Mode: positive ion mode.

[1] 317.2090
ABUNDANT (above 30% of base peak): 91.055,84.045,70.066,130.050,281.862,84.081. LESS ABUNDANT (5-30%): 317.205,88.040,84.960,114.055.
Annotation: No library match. No formula scored well. Small ions: 130.050 C5H8NO3+, 114.055 C5H8NO2+, 91.055 C7H7+, 88.040 C3H6NO2+, 84.081 C5H10N+, 84.045 C4H6NO+, 70.066 C4H8N+. Often a marker: 91.055 (benzyl or tropylium), 84.081 (lysine or pipecolate immonium), 84.045 (glutamate or glutamine fragment); isomers are possible. RT 3.0 min.

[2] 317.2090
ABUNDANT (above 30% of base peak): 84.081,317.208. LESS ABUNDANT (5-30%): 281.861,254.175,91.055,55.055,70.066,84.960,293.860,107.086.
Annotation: Best ion formula, uncertain: C15H29N2O5+. Estimated probability 0.83. RT 2.9 min.
Peak assignments: 55.055: C4H7+; 70.066: C4H8N+; 84.081: C5H10N+; 91.055: C7H7+; 107.086: C8H11+; 254.175: C14H24NO3+ loss of CH5NO2; 317.208: C15H29N2O5+ (precursor)
Candidates for C15H28N2O5 [M+H]+, with the chance of each: 9-[[(5S)-5-amino-5-carboxypentyl]amino]-9-oxononanoic acid, NC(CCCCNC(=O)CCCCCCCC(=O)O)C(=O)O (34%); 9-[[(1S)-5-amino-1-carboxypentyl]amino]-9-oxononanoic acid, NCCCCC(NC(=O)CCCCCCCC(=O)O)C(=O)O (in silico) (8%); something else (58%)

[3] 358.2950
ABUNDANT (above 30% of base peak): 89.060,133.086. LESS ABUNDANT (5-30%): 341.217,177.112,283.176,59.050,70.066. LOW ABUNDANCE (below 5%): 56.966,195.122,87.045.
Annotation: Best ion formula, uncertain: C20H40NO4+. Estimated probability 0.81. RT 3.0 min.
Peak assignments: 59.050: C3H7O+; 70.066: C4H8N+

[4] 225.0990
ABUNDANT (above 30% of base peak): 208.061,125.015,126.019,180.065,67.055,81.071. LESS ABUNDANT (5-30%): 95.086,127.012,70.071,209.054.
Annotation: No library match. No formula scored well. Small ions: 126.019 C5H4NO3+, 95.086 C7H11+, 81.071 C6H9+, 67.055 C5H7+. RT 3.0 min.

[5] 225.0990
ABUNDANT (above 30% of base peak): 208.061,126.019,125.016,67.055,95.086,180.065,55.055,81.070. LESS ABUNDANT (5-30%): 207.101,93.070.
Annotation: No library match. No formula scored well. Small ions: 126.019 C5H4NO3+, 95.086 C7H11+, 93.070 C7H9+, 81.070 C6H9+, 67.055 C5H7+, 55.055 C4H7+. RT 2.9 min.

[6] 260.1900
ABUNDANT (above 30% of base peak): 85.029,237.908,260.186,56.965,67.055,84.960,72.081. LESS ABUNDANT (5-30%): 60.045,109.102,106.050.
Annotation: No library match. No formula scored well. Small ions: 109.102 C8H13+, 72.081 C4H10N+, 67.055 C5H7+, 60.045 C2H6NO+. RT 3.1 min.

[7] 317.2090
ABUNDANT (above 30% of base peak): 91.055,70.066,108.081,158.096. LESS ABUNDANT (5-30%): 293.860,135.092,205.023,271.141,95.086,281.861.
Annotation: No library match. No formula scored well. Small ions: 108.081 C7H10N+, 95.086 C7H11+, 91.055 C7H7+, 70.066 C4H8N+. Often a marker: 91.055 (benzyl or tropylium), 70.066 (proline immonium); isomers are possible. RT 3.1 min.

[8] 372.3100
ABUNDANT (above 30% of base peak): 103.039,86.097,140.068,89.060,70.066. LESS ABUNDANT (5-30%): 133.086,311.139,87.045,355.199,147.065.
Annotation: Best ion formula, uncertain: C21H42NO4+. A better scan would help confirm this. Estimated probability 0.72. RT 3.1 min.
Peak assignments: 70.066: C4H8N+; 86.097: C5H12N+; 87.045: C4H7O2+; 103.039: C4H7O3+; 147.065: C6H11O4+

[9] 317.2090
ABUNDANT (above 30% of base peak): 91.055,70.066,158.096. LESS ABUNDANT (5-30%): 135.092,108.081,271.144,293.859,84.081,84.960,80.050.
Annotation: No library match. No formula scored well. Small ions: 108.081 C7H10N+, 91.055 C7H7+, 84.081 C5H10N+, 80.050 C5H6N+, 70.066 C4H8N+. Often a marker: 91.055 (benzyl or tropylium), 70.066 (proline immonium); isomers are possible. RT 3.1 min.

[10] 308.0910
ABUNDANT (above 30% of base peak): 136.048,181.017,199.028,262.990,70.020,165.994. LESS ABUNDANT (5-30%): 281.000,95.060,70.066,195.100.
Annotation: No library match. No formula scored well. Small ions: 95.060 C5H7N2+, 70.066 C4H8N+. RT 3.0 min.

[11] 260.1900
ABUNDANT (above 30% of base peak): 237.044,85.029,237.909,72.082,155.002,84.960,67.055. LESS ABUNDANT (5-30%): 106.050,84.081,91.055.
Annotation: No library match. No formula scored well. Small ions: 84.081 C5H10N+, 72.082 C4H10N+, 67.055 C5H7+. Often a marker: 84.081 (lysine or pipecolate immonium); isomers are possible. RT 3.1 min.

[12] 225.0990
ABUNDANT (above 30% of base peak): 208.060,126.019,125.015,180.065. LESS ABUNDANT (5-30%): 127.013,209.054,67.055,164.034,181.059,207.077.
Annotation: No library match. No formula scored well. Small ions: 126.019 C5H4NO3+, 67.055 C5H7+. RT 3.0 min.

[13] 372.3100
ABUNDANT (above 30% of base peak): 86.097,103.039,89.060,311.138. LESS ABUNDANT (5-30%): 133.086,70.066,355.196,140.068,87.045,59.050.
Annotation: Best ion formula, uncertain: C21H42NO4+. A better scan would help confirm this. Estimated probability 0.72. RT 3.1 min.
Peak assignments: 59.050: C3H7O+; 70.066: C4H8N+; 86.097: C5H12N+; 87.045: C4H7O2+; 103.039: C4H7O3+

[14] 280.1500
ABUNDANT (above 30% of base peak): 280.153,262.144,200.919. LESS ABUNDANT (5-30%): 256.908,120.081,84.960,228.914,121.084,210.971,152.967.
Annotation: Likely inorganic or metal-containing ion. A better scan would help confirm this. Estimated probability 0.78. RT 2.9 min.

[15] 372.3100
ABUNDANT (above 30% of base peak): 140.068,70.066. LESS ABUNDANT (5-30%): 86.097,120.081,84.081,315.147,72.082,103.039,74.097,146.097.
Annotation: Best ion formula, uncertain: C21H42NO4+. A better scan would help confirm this. RT 3.2 min.

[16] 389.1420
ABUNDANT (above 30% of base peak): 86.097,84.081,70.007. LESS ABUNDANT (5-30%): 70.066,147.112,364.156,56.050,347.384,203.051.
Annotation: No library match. No formula scored well. Small ions: 147.112 C6H15N2O2+, 86.097 C5H12N+, 84.081 C5H10N+, 70.066 C4H8N+, 56.050 C3H6N+. Often a marker: 86.097 (leucine or isoleucine immonium), 84.081 (lysine or pipecolate immonium), 70.066 (proline immonium); isomers are possible. RT 3.2 min.

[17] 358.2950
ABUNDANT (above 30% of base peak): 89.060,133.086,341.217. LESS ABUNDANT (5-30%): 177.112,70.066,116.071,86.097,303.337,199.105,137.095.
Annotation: Best ion formula, uncertain: C20H40NO4+. Estimated probability 0.81. RT 3.1 min.
Peak assignments: 70.066: C4H8N+; 86.097: C5H12N+; 116.071: C5H10NO2+; 137.095: C9H13O+

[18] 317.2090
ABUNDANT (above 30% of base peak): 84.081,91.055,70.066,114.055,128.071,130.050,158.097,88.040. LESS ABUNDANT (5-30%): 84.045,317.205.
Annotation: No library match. No formula scored well. Small ions: 114.055 C5H8NO2+, 91.055 C7H7+, 88.040 C3H6NO2+, 84.081 C5H10N+, 84.045 C4H6NO+, 70.066 C4H8N+. Often a marker: 91.055 (benzyl or tropylium), 84.081 (lysine or pipecolate immonium), 84.045 (glutamate or glutamine fragment); isomers are possible. RT 3.1 min.

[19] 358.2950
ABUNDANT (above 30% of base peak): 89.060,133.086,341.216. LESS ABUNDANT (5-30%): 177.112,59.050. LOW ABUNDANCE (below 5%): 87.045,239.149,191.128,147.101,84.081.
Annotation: Best ion formula, uncertain: C20H40NO4+. Estimated probability 0.81. RT 3.1 min.
Peak assignments: 59.050: C3H7O+; 84.081: C5H10N+; 87.045: C4H7O2+; 147.101: C7H15O3+; 191.128: C9H19O4+ loss of C11H21N

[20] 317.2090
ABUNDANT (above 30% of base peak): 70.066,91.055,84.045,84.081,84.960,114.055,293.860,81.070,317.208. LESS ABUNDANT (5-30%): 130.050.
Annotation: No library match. No formula scored well. Small ions: 91.055 C7H7+, 84.081 C5H10N+, 84.045 C4H6NO+, 81.070 C6H9+, 70.066 C4H8N+. Often a marker: 91.055 (benzyl or tropylium), 84.081 (lysine or pipecolate immonium), 84.045 (glutamate or glutamine fragment); isomers are possible. RT 3.0 min.

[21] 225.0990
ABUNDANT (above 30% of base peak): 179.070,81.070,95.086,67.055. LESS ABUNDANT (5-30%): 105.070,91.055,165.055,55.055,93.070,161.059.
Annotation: Probably not a sample metabolite as such: calcium adduct ion, CaC5H19N3O4+. Estimated probability 0.58. RT 3.2 min.

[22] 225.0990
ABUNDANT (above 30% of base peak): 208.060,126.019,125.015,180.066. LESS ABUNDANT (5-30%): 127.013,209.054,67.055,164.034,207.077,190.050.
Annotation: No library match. No formula scored well. Small ions: 126.019 C5H4NO3+, 67.055 C5H7+. RT 2.9 min.

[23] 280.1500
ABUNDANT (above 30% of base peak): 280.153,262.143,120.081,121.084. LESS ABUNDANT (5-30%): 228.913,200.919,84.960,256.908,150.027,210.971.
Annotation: Likely inorganic or metal-containing ion. A better scan would help confirm this. Estimated probability 0.78. RT 2.9 min.

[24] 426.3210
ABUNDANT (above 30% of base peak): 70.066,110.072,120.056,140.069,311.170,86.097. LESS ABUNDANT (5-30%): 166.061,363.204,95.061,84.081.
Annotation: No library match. No formula scored well. Small ions: 95.061 C5H7N2+, 86.097 C5H12N+, 84.081 C5H10N+, 70.066 C4H8N+. Often a marker: 86.097 (leucine or isoleucine immonium), 84.081 (lysine or pipecolate immonium), 70.066 (proline immonium); isomers are possible. RT 3.0 min.

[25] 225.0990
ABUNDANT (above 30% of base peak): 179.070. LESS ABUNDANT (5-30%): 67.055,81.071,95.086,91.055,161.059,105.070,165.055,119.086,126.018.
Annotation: Probably not a sample metabolite as such: calcium adduct ion, CaC5H19N3O4+. Estimated probability 0.58. RT 3.1 min.

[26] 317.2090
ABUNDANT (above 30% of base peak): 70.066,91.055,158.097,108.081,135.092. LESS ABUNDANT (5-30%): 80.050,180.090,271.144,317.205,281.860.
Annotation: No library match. No formula scored well. Small ions: 108.081 C7H10N+, 91.055 C7H7+, 80.050 C5H6N+, 70.066 C4H8N+. Often a marker: 91.055 (benzyl or tropylium), 70.066 (proline immonium); isomers are possible. RT 3.2 min.

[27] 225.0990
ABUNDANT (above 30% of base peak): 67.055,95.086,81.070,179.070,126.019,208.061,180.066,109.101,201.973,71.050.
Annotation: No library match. Tentative formulas, best first: C9H13N4O3+ 0.29. Small ions: 109.101 C8H13+, 95.086 C7H11+, 81.070 C6H9+, 67.055 C5H7+. RT 3.1 min.

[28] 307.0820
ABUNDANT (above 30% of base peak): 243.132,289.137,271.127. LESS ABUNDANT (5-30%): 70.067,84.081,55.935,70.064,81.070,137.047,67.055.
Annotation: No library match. No formula scored well. Small ions: 84.081 C5H10N+, 81.070 C6H9+, 67.055 C5H7+. RT 3.1 min.

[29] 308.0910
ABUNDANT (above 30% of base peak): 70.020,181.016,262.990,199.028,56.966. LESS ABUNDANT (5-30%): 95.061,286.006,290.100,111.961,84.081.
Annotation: Best ion formula, uncertain: C17H11N5Na+. A better scan would help confirm this. RT 3.2 min.

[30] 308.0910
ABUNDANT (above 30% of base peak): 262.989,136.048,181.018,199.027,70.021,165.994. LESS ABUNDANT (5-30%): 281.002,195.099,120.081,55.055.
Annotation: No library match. No formula scored well. Small ions: 55.055 C4H7+. RT 3.0 min.

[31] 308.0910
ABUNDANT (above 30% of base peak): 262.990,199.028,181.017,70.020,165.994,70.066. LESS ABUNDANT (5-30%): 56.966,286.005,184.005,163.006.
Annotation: Likely metal adduct ion. Estimated probability 0.62. RT 3.1 min.

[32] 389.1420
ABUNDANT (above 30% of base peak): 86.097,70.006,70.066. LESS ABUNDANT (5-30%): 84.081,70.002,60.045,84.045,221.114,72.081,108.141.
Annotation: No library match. No formula scored well. Small ions: 86.097 C5H12N+, 84.081 C5H10N+, 84.045 C4H6NO+, 72.081 C4H10N+, 70.066 C4H8N+, 60.045 C2H6NO+. Often a marker: 86.097 (leucine or isoleucine immonium), 84.081 (lysine or pipecolate immonium), 70.066 (proline immonium); isomers are possible. RT 3.2 min.

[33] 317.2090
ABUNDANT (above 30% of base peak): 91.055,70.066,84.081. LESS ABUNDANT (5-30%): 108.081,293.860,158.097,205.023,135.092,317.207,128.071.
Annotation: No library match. No formula scored well. Small ions: 108.081 C7H10N+, 91.055 C7H7+, 84.081 C5H10N+, 70.066 C4H8N+. Often a marker: 91.055 (benzyl or tropylium), 84.081 (lysine or pipecolate immonium), 70.066 (proline immonium); isomers are possible. RT 3.1 min.

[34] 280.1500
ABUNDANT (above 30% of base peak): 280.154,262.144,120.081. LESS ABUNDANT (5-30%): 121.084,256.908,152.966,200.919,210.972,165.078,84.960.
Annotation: Likely inorganic or metal-containing ion. A better scan would help confirm this. Estimated probability 0.78. RT 3.0 min.

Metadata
Source: Papio
Acquired on: Q Exactive
Preparation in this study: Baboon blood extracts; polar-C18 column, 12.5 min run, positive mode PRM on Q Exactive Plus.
Material: blood
Method: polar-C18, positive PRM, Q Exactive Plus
Title: Massive UTEP BB Pos PRM 04192019
